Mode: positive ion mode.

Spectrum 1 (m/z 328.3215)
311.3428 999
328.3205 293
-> The ion is C20H42NO2+. This scan alone may not settle the call. Some main peaks are unassigned, so the spectrum may be mixed. RT = 639 s

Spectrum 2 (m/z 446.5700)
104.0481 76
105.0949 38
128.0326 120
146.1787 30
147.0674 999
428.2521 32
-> Reads as siloxane background ion. RT = 700 s

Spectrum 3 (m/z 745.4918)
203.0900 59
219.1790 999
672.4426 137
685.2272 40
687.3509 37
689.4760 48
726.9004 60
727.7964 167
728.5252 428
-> Best ion formula, uncertain: C44H65N4O6+. Another ion of the same compound would help confirm this. Some main peaks are unassigned, so the spectrum may be mixed. RT = 663 s

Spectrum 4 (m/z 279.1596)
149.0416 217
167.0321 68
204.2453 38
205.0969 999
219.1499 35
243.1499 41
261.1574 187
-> The ion is C16H23O4+. This scan alone may not settle the call. Some main peaks are unassigned, so the spectrum may be mixed. RT = 658 s

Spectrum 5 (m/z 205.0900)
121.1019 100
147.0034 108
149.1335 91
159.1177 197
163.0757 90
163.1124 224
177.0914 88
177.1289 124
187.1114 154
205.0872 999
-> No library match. No formula scored well. RT = 759 s

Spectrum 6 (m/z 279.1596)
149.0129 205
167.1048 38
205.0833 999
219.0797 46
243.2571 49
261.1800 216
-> The ion is C16H23O4+. This scan alone may not settle the call. Some main peaks are unassigned, so the spectrum may be mixed. RT = 636 s

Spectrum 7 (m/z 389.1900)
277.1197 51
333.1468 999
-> Best ion formula, uncertain: C21H29N2O3S+. This scan alone may not settle the call. Some main peaks are unassigned, so the spectrum may be mixed. RT = 680 s

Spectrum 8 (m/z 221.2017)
109.0489 53
123.1168 83 C9H15+ (C5H10N2 lost)
161.1035 160
163.1789 230
165.0685 72
177.1614 95
179.1561 245
193.1512 201
203.1671 999 C14H21N+•
204.2326 81
-> C14H25N2+; most likely C14H24N2 as [M+H]+. No structure assigned. RT = 652 s

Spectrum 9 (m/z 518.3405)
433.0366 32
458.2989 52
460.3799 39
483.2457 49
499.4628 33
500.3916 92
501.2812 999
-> Best ion formula, uncertain: C30H49NO4P+. Another ion of the same compound would help confirm this. Some main peaks are unassigned, so the spectrum may be mixed. RT = 686 s

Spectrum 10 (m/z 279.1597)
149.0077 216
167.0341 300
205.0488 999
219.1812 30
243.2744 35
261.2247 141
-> The ion is C16H23O4+. This scan alone may not settle the call. Some main peaks are unassigned, so the spectrum may be mixed. RT = 701 s

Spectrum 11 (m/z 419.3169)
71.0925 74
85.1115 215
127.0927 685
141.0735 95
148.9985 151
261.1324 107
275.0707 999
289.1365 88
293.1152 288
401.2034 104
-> The ion is C26H43O4+. This scan alone may not settle the call. Some main peaks are unassigned, so the spectrum may be mixed. RT = 809 s

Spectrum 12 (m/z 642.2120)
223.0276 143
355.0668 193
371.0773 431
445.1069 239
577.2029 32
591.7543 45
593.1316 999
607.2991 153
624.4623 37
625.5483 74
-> Reads as siloxane background ion. This scan alone may not settle the call. RT = 779 s

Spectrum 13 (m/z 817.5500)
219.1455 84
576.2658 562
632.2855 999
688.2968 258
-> Best ion formula, uncertain: C48H73N4O7+. This scan alone may not settle the call. Some main peaks are unassigned, so the spectrum may be mixed. RT = 717 s

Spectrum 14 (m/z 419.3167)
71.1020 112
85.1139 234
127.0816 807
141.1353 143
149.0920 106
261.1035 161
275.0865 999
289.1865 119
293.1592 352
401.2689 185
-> Best ion formula, uncertain: C26H43O4+. This scan alone may not settle the call. Some main peaks are unassigned, so the spectrum may be mixed. RT = 785 s

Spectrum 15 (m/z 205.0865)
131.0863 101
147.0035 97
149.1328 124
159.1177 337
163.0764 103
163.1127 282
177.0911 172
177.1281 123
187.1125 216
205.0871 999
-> Best ion formula, uncertain: C12H13O3+. This scan alone may not settle the call. RT = 781 s

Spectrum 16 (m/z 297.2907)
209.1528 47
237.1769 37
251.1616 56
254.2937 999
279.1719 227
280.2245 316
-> The ion is C18H37N2O+. This scan alone may not settle the call. Some main peaks are unassigned, so the spectrum may be mixed. RT = 646 s

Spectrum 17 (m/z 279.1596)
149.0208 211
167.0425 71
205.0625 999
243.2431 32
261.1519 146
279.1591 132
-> The ion is C16H23O4+. This scan alone may not settle the call. Some main peaks are unassigned, so the spectrum may be mixed. RT = 750 s

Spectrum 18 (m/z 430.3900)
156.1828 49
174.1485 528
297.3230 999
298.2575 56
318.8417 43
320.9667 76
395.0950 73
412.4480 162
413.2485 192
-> Best ion formula, uncertain: C25H52NO4+. RT = 743 s

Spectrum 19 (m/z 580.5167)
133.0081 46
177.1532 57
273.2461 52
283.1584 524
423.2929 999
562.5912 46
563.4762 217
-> Best ion formula, uncertain: C32H70NO7+. This scan alone may not settle the call. Some main peaks are unassigned, so the spectrum may be mixed. RT = 791 s

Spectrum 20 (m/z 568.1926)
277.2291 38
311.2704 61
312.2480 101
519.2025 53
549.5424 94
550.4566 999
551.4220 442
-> Reads as siloxane background ion. This scan alone may not settle the call. RT = 672 s

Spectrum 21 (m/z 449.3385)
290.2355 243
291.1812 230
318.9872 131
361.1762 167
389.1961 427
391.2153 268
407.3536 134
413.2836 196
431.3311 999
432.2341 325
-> Best ion formula, uncertain: C26H45N2O4+. This scan alone may not settle the call. RT = 731 s

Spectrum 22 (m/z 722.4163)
380.4378 6
532.2820 163
533.2771 28 C33H38N2NaO3+
661.8691 9
705.5707 26
722.4164 999 C42H57N3NaO6+ precursor
-> [M+Na]+ of C42H57N3O6; best candidate, uncertain: Antioxidant TH-1790, Cc1cc(C(C)(C)C)c(O)c(C)c1Cn1c(=O)n(Cc2c(C)cc(C(C)(C)C)c(O)c2C)c(=O)n(Cc2c(C)cc(C(C)(C)C)c(O)c2C)c1=O. Likely class: Benzene and substituted derivatives. This scan alone may not settle the call. RT = 634 s.
Chance of each structure for C42H57N3O6 [M+Na]+: Antioxidant TH-1790, Cc1cc(C(C)(C)C)c(O)c(C)c1Cn1c(=O)n(Cc2c(C)cc(C(C)(C)C)c(O)c2C)c(=O)n(Cc2c(C)cc(C(C)(C)C)c(O)c2C)c1=O (0.53) | CCc1cc(Cn2c(=O)n(Cc3cc(CC)c(O)c(C(C)(C)C)c3)c(=O)n(Cc3cc(CC)c(O)c(C(C)(C)C)c3)c2=O)cc(C(C)(C)C)c1O (0.03) | CC(C)c1cc(Cn2c(=O)n(Cc3cc(C(C)C)c(O)c(C(C)C)c3)c(=O)n(Cc3cc(C(C)C)c(O)c(C(C)C)c3)c2=O)cc(C(C)C)c1O (0.03) | not listed (0.41)

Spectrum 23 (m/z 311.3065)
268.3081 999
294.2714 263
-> The ion is C19H39N2O+. This scan alone may not settle the call. Some main peaks are unassigned, so the spectrum may be mixed. RT = 711 s

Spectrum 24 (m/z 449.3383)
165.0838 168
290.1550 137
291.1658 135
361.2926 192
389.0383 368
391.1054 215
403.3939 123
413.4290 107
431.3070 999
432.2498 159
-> Best ion formula, uncertain: C26H45N2O4+. This scan alone may not settle the call. RT = 670 s

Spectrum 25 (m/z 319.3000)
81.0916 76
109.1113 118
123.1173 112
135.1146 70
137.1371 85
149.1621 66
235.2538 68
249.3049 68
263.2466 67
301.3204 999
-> The ion is C22H39O+. This scan alone may not settle the call. Some main peaks are unassigned, so the spectrum may be mixed. RT = 712 s

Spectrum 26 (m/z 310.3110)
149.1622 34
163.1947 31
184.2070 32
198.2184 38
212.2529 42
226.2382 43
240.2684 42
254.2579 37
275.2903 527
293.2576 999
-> Best ion formula, uncertain: C20H40NO+. Some main peaks are unassigned, so the spectrum may be mixed. RT = 682 s

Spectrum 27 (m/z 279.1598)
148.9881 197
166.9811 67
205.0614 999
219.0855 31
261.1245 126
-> The ion is C16H23O4+. This scan alone may not settle the call. Some main peaks are unassigned, so the spectrum may be mixed. RT = 774 s

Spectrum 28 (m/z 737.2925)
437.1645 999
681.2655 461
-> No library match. Tentative formulas, best first: C39H49N2O8S2+ (score 0.17, explains 90%). RT = 667 s

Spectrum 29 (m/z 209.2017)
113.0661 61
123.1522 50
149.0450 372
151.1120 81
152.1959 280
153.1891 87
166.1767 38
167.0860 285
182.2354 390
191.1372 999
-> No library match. No formula scored well. RT = 741 s

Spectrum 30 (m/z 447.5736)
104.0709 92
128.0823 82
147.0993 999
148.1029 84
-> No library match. No formula scored well. Low-mass fragments fit 128.0823 C5H10N3O+, 104.0709 C4H10NO2+. RT = 697 s

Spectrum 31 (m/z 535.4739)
95.0856 300 C7H11+
97.1013 163 C7H13+
109.1014 329 C8H13+
121.1015 216 C9H13+
123.1173 137 C9H15+
135.1173 193 C10H15+
191.1801 121 C14H23+
209.1907 228 C14H25O+
423.2101 181
535.4739 999 C34H63O4+ precursor
-> Best ion formula, uncertain: C34H63O4+. RT = 797 s

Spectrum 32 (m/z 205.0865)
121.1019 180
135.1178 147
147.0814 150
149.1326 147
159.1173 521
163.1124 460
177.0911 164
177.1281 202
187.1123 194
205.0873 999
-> Best ion formula, uncertain: C12H13O3+. This scan alone may not settle the call. RT = 803 s

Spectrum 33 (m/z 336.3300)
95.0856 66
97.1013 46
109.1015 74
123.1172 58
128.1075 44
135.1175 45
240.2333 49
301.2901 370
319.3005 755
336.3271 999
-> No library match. No formula scored well. Low-mass fragments fit 135.1175 C10H15+, 128.1075 C7H14NO+, 123.1172 C9H15+, 109.1015 C8H13+, 97.1013 C7H13+, 95.0856 C7H11+. RT = 736 s

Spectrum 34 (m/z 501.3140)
333.1258 93 C18H22O4P+
389.1888 999 C22H30O4P+
445.2515 365 C26H38O4P+ (C4H8 lost)
501.3185 80 C30H46O4P+ precursor
-> C30H46O4P+; most likely C30H45O4P as [M+H]+. No structure assigned. RT = 684 s.
Chance of each structure for C30H45O4P [M+H]+: CC1c2cc(C(C)(C)C)cc(C(C)(C)C)c2OP(=O)(O)Oc2c1cc(C(C)(C)C)cc2C(C)(C)C (0.22) | Cc1c(C(C)(C)C)cc(C(C)(C)C)c2c1-c1c(C)c(C(C)(C)C)cc(C(C)(C)C)c1OP(=O)(O)O2 (0.06) | CC(C)(C)c1cc2c(c(C(C)(C)C)c1)OP(=O)(O)Oc1c(cc(C(C)(C)C)cc1C(C)(C)C)CC2 (0.04) | not listed (0.68)

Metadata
Species: Homo sapiens
Acquired on: LTQ Velos ETD
Study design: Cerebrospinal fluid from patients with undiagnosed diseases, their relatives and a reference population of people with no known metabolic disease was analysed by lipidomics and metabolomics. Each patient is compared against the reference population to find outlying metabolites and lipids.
Method: LC-MS/MS lipidomics, positive mode
Clinical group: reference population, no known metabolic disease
Material: cerebrospinal fluid
Dataset: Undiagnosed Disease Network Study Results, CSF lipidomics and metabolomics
